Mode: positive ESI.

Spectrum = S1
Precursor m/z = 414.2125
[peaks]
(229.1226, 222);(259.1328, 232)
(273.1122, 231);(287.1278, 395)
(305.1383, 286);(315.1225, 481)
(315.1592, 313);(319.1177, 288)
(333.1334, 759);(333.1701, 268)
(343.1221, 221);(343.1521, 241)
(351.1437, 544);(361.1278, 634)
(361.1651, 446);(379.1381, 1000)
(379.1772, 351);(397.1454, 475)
C20H32NO8+; most likely C20H28O8 as [M+NH4]+. No structure assigned. RT = 4.9 min

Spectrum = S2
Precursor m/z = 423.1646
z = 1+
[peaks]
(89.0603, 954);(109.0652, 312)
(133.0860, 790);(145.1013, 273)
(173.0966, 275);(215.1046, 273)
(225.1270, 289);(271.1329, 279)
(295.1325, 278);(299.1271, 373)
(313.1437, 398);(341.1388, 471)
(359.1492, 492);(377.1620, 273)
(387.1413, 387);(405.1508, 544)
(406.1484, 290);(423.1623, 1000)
Neutral losses: CH2O2 + H2O to 359.1492. By mass alone: 133.0860 C6H13O3+, 109.0652 C7H9O+, 89.0603 C4H9O2+. Possible markers: 133.0860 (polyethylene glycol unit), 89.0603 (polyethylene glycol unit). RT = 5.0 min

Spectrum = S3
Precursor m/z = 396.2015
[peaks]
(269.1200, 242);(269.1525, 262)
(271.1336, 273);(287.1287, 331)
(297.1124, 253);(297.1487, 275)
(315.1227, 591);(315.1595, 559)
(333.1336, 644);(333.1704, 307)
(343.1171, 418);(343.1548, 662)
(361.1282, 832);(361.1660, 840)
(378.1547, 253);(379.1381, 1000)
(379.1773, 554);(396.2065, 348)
C20H30NO7+; most likely C20H26O7 as [M+NH4]+. No structure assigned. RT = 5.1 min

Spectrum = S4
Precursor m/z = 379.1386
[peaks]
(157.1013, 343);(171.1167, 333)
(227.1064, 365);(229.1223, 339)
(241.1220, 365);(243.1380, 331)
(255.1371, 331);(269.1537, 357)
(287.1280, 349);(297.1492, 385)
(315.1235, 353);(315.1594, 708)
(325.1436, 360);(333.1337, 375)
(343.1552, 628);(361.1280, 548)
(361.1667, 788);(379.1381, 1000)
Fragment formulas: 333.1337 C18H21O6+, 315.1235 C18H19O5+, 241.1220 C16H17O2+, 227.1064 C15H15O2+. Composition C19H23O8+; not identified further. RT = 5.1 min

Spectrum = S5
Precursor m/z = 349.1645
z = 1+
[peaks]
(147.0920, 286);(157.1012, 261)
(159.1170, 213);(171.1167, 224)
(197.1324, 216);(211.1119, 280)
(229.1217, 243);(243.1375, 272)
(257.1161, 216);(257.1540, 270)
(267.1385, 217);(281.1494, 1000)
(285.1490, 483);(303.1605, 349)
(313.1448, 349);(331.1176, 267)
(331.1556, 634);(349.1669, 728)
Fragments: 331.1556 C19H23O5+, 313.1448 C19H21O4+, 303.1605 C18H23O4+, 285.1490 C18H21O3+. C19H25O6+; most likely C19H24O6 as [M+H]+. No structure assigned. RT = 5.2 min

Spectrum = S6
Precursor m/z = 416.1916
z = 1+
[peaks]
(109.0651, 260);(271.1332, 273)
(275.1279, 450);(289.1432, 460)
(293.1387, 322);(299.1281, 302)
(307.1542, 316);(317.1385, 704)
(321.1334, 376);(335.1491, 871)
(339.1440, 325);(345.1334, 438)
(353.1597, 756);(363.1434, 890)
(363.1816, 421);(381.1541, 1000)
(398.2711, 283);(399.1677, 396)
Fragments: 353.1597 C18H25O7+, 335.1491 C18H23O6+, 317.1385 C18H21O5+, 275.1279 C16H19O4+. Composition C19H30NO9+; not identified further. RT = 5.3 min

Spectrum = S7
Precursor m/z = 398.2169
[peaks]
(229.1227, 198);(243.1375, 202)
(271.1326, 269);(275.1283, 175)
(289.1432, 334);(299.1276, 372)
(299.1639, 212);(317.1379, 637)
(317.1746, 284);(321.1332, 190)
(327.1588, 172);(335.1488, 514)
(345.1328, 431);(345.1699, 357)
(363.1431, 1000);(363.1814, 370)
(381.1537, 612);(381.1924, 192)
C20H32NO7+; most likely C20H28O7 as [M+NH4]+. No structure assigned. RT = 5.6 min

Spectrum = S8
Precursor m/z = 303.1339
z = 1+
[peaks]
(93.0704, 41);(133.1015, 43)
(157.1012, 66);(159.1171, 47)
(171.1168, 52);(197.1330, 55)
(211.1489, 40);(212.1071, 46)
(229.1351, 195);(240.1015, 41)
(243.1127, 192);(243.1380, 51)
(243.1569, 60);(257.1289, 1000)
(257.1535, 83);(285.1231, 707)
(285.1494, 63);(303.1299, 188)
C16H19N2O4+; most likely C16H18N2O4 as [M+H]+. No structure assigned. RT = 5.8 min

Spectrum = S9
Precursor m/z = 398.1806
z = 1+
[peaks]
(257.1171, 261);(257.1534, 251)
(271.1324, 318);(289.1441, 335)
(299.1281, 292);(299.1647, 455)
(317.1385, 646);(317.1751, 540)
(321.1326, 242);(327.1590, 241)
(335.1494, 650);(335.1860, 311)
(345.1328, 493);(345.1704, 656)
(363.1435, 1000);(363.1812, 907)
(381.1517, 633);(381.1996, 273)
C19H28NO8+; most likely C19H24O8 as [M+NH4]+. No structure assigned. RT = 6.1 min

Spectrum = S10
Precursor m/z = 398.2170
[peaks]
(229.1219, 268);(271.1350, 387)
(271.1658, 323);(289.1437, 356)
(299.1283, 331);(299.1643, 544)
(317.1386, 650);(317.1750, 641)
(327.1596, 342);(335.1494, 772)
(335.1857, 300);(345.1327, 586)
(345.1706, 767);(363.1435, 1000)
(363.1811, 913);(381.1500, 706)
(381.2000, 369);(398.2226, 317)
Peaks explained: 363.1811 C20H27O6+, 345.1706 C20H25O5+, 335.1494 C18H23O6+. C20H32NO7+; most likely C20H28O7 as [M+NH4]+. No structure assigned. RT = 6.1 min

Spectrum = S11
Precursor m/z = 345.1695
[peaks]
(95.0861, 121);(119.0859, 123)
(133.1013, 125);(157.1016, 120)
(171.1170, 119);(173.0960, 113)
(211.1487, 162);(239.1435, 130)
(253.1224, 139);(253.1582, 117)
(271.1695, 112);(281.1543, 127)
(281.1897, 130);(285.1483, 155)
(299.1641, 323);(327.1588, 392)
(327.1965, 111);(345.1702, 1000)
Composition C20H25O5+; not identified further. RT = 6.7 min

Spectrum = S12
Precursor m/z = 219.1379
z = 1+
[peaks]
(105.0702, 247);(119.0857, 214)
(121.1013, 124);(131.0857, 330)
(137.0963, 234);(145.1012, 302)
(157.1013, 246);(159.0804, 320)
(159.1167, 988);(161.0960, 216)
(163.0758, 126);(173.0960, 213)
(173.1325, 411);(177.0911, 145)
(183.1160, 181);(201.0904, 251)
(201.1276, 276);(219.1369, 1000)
Neutral losses: H2O to 201.1276, CH2O2 to 173.1325, C2H6O to 173.0960, C2H4O2 to 159.1167. By mass alone: 173.1325 C13H17+, 159.0804 C11H11O+, 131.0857 C10H11+. RT = 6.9 min

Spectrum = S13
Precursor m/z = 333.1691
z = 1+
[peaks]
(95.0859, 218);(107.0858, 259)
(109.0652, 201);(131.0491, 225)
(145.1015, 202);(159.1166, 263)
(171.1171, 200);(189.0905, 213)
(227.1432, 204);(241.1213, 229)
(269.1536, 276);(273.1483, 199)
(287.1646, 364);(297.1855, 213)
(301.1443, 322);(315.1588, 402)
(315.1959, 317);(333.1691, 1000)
Composition C19H25O5+; not identified further. RT = 7.1 min

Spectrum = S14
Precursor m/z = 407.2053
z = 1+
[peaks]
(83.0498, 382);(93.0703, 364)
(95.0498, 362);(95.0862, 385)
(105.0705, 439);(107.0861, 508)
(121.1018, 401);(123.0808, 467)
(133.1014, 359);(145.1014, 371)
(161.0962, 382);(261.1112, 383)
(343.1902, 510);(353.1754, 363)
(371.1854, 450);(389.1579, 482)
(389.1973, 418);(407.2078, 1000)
Tentative composition C22H31O7+. RT = 7.1 min

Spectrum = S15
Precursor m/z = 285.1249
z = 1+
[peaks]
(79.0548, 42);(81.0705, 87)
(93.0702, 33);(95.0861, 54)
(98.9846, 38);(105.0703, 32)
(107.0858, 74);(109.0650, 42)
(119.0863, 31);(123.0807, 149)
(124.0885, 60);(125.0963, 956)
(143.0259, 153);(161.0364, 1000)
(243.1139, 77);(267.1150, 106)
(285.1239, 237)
Main product ions: 125.0963 C8H13O+, 123.0807 C8H11O+, 81.0705 C6H9+. Tentative composition C16H17N2O3+. RT = 7.2 min

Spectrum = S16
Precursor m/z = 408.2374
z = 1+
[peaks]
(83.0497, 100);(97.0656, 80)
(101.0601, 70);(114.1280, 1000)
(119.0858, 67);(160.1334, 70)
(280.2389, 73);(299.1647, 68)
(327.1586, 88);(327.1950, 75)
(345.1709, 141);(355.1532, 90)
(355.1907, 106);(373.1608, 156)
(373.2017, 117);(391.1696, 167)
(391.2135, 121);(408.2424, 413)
Fragment formulas: 391.2135 C22H31O6+, 373.2017 C22H29O5+, 355.1907 C22H27O4+, 345.1709 C20H25O5+, 97.0656 C6H9O+, 83.0497 C5H7O+. Tentative composition C22H34NO6+. RT = 7.5 min

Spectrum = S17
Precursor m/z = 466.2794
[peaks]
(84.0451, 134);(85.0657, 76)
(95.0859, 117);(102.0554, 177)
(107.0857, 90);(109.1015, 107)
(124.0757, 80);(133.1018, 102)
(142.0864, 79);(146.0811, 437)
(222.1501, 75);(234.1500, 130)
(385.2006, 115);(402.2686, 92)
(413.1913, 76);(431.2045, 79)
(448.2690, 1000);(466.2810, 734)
C25H40NO7+; most likely C25H39NO7 as [M+H]+. No structure assigned. RT = 7.8 min

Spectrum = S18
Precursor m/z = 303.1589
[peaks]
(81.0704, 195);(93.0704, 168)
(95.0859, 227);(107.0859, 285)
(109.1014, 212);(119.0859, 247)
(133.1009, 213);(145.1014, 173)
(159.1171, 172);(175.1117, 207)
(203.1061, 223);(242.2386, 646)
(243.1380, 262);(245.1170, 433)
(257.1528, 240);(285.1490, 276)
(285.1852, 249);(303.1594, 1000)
Composition C18H23O4+; not identified further. RT = 8.7 min

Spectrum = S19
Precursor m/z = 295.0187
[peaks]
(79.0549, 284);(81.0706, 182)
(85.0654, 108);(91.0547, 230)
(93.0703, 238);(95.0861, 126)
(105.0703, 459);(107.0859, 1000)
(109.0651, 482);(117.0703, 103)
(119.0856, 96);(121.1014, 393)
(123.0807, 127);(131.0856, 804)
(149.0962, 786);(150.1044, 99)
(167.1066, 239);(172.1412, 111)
By mass alone: 93.0703 C7H9+, 91.0547 C7H7+, 79.0549 C6H7+. Possible markers: 91.0547 (benzyl or tropylium). RT = 8.9 min

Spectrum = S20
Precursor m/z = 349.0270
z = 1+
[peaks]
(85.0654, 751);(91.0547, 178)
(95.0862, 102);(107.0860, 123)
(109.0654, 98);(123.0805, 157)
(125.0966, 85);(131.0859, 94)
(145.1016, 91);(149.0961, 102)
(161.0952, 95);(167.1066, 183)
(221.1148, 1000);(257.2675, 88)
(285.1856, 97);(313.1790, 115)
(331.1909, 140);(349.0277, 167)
By mass alone: 123.0805 C8H11O+, 91.0547 C7H7+, 85.0654 C5H9O+. Possible markers: 91.0547 (benzyl or tropylium). RT = 9.0 min

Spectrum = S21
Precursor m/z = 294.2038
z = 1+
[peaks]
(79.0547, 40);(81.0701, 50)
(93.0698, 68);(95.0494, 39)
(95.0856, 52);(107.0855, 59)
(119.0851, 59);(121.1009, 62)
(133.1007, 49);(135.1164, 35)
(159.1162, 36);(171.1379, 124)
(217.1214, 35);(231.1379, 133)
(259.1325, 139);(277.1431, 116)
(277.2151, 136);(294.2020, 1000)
By mass alone: 95.0856 C7H11+, 93.0698 C7H9+, 81.0701 C6H9+. RT = 9.1 min

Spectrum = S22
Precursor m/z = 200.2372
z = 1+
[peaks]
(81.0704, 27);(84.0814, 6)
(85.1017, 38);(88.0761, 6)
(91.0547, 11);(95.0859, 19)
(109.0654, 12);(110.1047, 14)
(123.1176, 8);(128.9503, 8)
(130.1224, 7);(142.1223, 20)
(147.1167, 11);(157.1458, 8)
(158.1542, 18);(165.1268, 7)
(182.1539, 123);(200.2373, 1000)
Tentative composition C13H30N+. This spectrum alone may not be enough to confirm it. RT = 9.1 min

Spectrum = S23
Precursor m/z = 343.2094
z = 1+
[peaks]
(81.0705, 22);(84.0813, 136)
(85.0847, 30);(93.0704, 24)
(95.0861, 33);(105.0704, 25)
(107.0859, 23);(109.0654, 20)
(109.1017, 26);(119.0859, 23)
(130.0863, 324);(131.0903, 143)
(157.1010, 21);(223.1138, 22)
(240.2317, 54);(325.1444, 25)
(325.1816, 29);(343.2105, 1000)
By mass alone: 130.0863 C6H12NO2+, 95.0861 C7H11+, 84.0813 C5H10N+. Possible markers: 84.0813 (lysine or pipecolate immonium). RT = 9.2 min

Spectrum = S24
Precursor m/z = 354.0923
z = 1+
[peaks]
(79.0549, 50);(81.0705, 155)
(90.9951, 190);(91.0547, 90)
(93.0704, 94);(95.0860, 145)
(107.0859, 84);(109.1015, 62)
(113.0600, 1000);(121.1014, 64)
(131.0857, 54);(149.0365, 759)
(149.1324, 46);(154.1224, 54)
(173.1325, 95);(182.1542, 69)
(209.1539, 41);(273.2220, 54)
Ranked ion formulas (unconfirmed): C17H21ClNO3S+, score 0.33. By mass alone: 113.0600 C6H9O2+, 95.0860 C7H11+, 81.0705 C6H9+. RT = 9.6 min

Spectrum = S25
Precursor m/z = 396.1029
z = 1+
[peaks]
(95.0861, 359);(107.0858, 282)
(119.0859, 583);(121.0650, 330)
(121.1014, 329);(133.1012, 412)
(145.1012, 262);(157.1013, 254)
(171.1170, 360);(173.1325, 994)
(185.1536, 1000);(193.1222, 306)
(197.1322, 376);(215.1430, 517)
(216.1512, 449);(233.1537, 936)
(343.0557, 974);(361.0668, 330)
Ranked ion formulas (unconfirmed): C19H23ClNO4S+, score 0.18. Neutral losses: H2O + NH3 to 361.0668. By mass alone: 173.1325 C13H17+, 133.1012 C10H13+, 119.0859 C9H11+. RT = 9.6 min

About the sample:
Source given for the study: environmental samples
Instrument: Q Exactive
Preparation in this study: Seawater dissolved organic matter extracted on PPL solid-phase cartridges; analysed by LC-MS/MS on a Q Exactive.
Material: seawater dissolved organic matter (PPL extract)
Setting: coastal survey (MBHUI)
Extract: PPL solid phase extraction
Project: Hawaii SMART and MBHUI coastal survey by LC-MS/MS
Tags: DOM, Hawaii, Non-targeted LC-MS/MS
